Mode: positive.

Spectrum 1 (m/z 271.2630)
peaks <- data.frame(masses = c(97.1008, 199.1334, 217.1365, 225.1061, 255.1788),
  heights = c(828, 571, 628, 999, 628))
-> Best ion formula, uncertain: C17H35O2+. RT 470 s.

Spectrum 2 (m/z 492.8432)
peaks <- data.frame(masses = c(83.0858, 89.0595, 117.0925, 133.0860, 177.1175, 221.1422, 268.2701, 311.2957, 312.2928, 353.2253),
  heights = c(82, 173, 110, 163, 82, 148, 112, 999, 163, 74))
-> Low-mass fragments fit 89.0595 C4H9O2+, 83.0858 C6H11+. Commonly read as 89.0595 (polyethylene glycol unit), though other structures fit. Formula: undetermined. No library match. RT 475 s.

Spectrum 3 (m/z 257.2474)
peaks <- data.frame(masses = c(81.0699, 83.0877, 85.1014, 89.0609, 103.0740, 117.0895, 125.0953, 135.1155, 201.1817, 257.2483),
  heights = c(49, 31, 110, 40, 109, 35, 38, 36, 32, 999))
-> Composition C16H33O2+; not identified further. RT 458 s.

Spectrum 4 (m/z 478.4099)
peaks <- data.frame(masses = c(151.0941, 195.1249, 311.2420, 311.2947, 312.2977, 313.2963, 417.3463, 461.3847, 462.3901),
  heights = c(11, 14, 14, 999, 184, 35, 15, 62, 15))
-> Composition C26H56NO6+; not identified further. Some main peaks are unassigned, so the spectrum may be mixed. RT 490 s.

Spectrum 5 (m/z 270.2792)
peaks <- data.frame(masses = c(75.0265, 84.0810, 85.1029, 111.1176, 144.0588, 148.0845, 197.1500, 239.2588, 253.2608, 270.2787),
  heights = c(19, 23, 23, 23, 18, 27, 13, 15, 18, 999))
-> Best ion formula, uncertain: C17H36NO+. RT 488 s.

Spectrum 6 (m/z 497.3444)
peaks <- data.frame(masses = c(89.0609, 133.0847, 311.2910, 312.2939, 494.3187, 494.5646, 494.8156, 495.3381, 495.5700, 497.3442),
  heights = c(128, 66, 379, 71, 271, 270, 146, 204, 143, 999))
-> Best ion formula, uncertain: C28H49O7+. This scan alone may not settle the call. Some main peaks are unassigned, so the spectrum may be mixed. RT 471 s.

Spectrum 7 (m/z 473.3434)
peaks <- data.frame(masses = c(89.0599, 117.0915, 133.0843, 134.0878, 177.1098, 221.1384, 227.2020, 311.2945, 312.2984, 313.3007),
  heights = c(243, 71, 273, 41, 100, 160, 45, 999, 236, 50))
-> Low-mass fragments fit 117.0915 C6H13O2+, 89.0599 C4H9O2+. Commonly read as 89.0599 (polyethylene glycol unit), though other structures fit. Formula: undetermined. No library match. RT 474 s.

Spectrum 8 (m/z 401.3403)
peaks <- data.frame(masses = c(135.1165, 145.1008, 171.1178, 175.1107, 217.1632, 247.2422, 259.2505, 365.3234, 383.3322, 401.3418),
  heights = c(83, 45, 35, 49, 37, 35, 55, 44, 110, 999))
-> Composition C27H45O2+; not identified further. RT 486 s.

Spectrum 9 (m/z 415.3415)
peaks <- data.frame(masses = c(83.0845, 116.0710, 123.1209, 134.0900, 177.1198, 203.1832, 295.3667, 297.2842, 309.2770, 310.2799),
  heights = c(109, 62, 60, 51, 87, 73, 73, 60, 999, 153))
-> Ion C24H47O5+, likely [M+H]+ of C24H46O5; structure open. Likely class: Fatty Acyls. Estimated probability 0.75. RT 465 s.
Ranked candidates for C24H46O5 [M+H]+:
  2-[2-(2-hydroxyethoxy)ethoxy]ethyl (Z)-octadec-9-enoate, CCCCCCCCC=CCCCCCCCC(=O)OCCOCCOCCO 0.38
  2-(hydroxymethyl)-5-[(E)-octadec-14-enoxy]oxane-3,4-diol, CCCC=CCCCCCCCCCCCCCOC1COC(CO)C(O)C1O 0.03
  other 0.59
Peak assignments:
  m/z 83.0845 C6H11+
  m/z 309.2770 C20H37O2+

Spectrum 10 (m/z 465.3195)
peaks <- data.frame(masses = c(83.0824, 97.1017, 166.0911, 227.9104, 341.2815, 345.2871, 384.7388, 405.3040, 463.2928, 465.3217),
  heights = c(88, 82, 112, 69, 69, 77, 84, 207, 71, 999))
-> Best ion formula, uncertain: C27H45O6+. This scan alone may not settle the call. RT 462 s.

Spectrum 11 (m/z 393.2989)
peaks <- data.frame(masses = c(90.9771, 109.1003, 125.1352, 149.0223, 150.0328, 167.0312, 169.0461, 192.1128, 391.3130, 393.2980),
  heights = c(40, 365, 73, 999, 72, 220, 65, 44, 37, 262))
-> Best ion formula, uncertain: C22H42NaO4+. RT 501 s.

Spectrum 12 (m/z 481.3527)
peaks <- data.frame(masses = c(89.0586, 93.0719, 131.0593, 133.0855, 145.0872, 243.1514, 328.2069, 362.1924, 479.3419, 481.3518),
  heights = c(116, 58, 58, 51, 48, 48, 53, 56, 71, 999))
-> Best ion formula, uncertain: C26H50NaO6+. This ion alone may not settle the call. RT 461 s.

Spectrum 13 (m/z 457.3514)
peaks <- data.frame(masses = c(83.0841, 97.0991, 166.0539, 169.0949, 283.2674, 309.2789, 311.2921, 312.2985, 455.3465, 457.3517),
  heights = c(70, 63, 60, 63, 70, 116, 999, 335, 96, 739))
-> Best ion formula, uncertain: C26H49O6+. This scan alone may not settle the call. Estimated probability 0.85. RT 484 s.
Peak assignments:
  m/z 309.2789 C20H37O2+
  m/z 311.2921 C20H39O2+

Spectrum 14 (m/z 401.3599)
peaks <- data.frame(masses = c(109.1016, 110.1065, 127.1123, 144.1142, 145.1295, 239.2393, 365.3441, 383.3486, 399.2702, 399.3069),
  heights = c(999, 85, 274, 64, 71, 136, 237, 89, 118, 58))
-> Best ion formula, uncertain: C24H49O4+. This ion alone may not settle the call. Estimated probability 0.77. RT 469 s.
Peak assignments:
  m/z 109.1016 C8H13+
  m/z 127.1123 C8H15O+

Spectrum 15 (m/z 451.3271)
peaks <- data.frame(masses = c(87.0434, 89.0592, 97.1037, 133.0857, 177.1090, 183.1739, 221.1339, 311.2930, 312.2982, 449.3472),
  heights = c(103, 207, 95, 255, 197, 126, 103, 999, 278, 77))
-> Low-mass fragments fit 89.0592 C4H9O2+, 87.0434 C4H7O2+. Commonly read as 89.0592 (polyethylene glycol unit), though other structures fit. Formula: undetermined. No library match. RT 477 s.

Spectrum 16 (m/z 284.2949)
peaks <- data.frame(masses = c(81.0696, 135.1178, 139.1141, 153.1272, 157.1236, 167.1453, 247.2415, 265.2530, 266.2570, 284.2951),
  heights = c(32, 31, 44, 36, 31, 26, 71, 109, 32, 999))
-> Best ion formula, uncertain: C18H38NO+. RT 463 s.

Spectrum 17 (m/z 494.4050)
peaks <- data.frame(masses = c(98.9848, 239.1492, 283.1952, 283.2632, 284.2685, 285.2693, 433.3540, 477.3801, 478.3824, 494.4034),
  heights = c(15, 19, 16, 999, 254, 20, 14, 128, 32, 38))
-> Composition C26H56NO7+; not identified further. Some main peaks are unassigned, so the spectrum may be mixed. RT 457 s.

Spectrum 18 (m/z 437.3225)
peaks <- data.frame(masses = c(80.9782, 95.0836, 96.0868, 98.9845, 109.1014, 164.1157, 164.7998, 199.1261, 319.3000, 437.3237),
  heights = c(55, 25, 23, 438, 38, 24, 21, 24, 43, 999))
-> Best ion formula, uncertain: C24H46NaO5+. This ion alone may not settle the call. Estimated probability 0.60. RT 463 s.
Peak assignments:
  m/z 109.1014 C8H13+
  m/z 319.3000 C22H39O+
  m/z 437.3237 C24H46NaO5+ (precursor)

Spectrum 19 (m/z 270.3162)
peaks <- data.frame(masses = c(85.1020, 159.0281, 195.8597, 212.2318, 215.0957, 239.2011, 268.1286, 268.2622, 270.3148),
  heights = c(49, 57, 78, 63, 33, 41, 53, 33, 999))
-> Best ion formula, uncertain: C18H40N+. RT 466 s.

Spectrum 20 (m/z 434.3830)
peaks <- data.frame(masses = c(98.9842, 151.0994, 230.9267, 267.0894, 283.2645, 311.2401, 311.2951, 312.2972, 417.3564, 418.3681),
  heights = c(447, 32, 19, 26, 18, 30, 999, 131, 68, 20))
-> Composition C24H52NO5+; not identified further. Some main peaks are unassigned, so the spectrum may be mixed. RT 491 s.

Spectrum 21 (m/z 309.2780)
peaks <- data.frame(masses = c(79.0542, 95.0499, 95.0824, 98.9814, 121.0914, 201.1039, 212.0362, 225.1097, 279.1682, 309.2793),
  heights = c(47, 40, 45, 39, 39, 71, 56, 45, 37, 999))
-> Composition C20H37O2+; not identified further. This scan alone may not settle the call. RT 464 s.

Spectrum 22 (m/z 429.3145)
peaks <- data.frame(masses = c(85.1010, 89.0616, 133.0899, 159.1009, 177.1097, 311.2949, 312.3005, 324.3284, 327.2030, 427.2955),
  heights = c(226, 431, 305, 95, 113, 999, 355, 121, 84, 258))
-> Low-mass fragments fit 85.1010 C6H13+. Formula: undetermined. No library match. RT 478 s.

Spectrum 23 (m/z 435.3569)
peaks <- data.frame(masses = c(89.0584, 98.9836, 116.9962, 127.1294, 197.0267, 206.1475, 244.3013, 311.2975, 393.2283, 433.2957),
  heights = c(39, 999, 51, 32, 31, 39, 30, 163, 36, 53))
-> [M+H]+ of C24H51O4P; best candidate, uncertain: Tris(2-ethylhexyl)phosphate, CCCCC(CC)COP(=O)(OCC(CC)CCCC)OCC(CC)CCCC. Likely class: Organic phosphoric acids and derivatives. This scan alone may not settle the call. Estimated probability 0.55. RT 493 s.
Ranked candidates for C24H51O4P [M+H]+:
  Tris(2-ethylhexyl)phosphate, CCCCC(CC)COP(=O)(OCC(CC)CCCC)OCC(CC)CCCC 0.55
  dodecyl dihexyl phosphate, CCCCCCCCCCCCOP(=O)(OCCCCCC)OCCCCCC 0.06
  trioctyl phosphate, CCCCCCCCOP(=O)(OCCCCCCCC)OCCCCCCCC 0.05
  other 0.34
Peak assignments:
  m/z 98.9836 H4O4P+

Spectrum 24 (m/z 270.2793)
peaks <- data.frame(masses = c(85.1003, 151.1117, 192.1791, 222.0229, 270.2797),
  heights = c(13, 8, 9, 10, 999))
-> Composition C17H36NO+; not identified further. RT 460 s.

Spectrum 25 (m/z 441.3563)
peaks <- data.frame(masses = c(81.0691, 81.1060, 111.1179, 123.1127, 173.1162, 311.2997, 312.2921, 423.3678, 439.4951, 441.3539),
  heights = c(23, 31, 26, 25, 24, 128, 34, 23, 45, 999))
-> Best ion formula, uncertain: C26H49O5+. This scan alone may not settle the call. RT 478 s.

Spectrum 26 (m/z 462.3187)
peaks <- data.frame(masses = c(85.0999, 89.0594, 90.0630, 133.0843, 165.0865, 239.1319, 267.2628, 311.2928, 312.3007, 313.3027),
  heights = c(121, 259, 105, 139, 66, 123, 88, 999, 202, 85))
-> Best ion formula, uncertain: C27H44NO5+. This scan alone may not settle the call. Estimated probability 0.86. RT 476 s.
Peak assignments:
  m/z 311.2928 C20H39O2+

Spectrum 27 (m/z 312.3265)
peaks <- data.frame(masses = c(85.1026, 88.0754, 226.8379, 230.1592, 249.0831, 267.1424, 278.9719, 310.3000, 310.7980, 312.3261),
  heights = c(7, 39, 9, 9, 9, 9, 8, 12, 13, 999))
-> Best ion formula, uncertain: C20H42NO+. RT 484 s.

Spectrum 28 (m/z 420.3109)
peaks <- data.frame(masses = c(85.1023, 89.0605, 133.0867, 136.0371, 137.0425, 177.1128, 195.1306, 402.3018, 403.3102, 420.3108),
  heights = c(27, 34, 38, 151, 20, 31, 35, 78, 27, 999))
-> Best ion formula, uncertain: C25H42NO4+. RT 478 s.

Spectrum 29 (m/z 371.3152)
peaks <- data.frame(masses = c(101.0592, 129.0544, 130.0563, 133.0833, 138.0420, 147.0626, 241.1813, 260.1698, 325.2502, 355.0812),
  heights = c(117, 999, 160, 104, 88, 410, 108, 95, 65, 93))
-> Composition C22H43O4+; not identified further. This scan alone may not settle the call. Estimated probability 0.96. RT 501 s.
Peak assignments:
  m/z 101.0592 C5H9O2+
  m/z 129.0544 C6H9O3+

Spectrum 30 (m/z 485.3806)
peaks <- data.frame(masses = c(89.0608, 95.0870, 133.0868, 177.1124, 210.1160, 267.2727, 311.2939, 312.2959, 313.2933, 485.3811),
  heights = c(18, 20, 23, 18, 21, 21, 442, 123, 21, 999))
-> Best ion formula, uncertain: C28H53O6+. This scan alone may not settle the call. Estimated probability 0.81. RT 476 s.
Ranked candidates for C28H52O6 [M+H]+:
  C=C(C)C(=O)OCCOCCOCCOC(=O)CCCCCCCCCCCCCCCCC 0.15
  other 0.85
Peak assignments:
  m/z 311.2939 C20H39O2+
  m/z 485.3811 C28H53O6+ (precursor)

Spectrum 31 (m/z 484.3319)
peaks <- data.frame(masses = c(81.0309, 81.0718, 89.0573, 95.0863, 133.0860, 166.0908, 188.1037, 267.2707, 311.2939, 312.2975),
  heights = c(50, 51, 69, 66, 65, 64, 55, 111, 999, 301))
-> Low-mass fragments fit 95.0863 C7H11+. Formula: undetermined. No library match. RT 475 s.

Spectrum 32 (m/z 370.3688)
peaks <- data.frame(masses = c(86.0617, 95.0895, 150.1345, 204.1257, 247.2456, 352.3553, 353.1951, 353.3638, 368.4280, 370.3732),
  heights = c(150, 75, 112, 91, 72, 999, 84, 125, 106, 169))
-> Composition C23H48NO2+; not identified further. This scan alone may not settle the call. Estimated probability 0.96. RT 498 s.
Peak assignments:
  m/z 352.3553 C23H46NO+ loss of H2O

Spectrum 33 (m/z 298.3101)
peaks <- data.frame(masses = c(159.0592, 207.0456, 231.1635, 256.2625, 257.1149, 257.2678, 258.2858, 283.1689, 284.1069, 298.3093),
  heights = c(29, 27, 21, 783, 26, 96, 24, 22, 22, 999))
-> Ion C19H40NO+, likely [M+H]+ of C19H39NO; structure open. This scan alone may not settle the call. Estimated probability 0.86. RT 476 s.
Peak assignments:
  m/z 256.2625 C16H34NO+ loss of C3H6
  m/z 298.3093 C19H40NO+ (precursor)

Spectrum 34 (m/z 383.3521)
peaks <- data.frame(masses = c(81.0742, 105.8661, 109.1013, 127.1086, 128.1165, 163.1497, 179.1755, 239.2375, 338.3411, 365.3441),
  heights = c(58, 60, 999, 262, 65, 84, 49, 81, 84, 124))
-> Composition C24H47O3+; not identified further. This scan alone may not settle the call. Estimated probability 0.95. RT 470 s.
Peak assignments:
  m/z 109.1013 C8H13+
  m/z 239.2375 C16H31O+

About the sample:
Species: Homo sapiens
MS platform: maXis impact HD
Material: stool (fecal swab)
Method: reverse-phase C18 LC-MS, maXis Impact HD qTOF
Extract: 90% ethanol-water
Project: American Gut Phase 1 - Metabolomics
Accession: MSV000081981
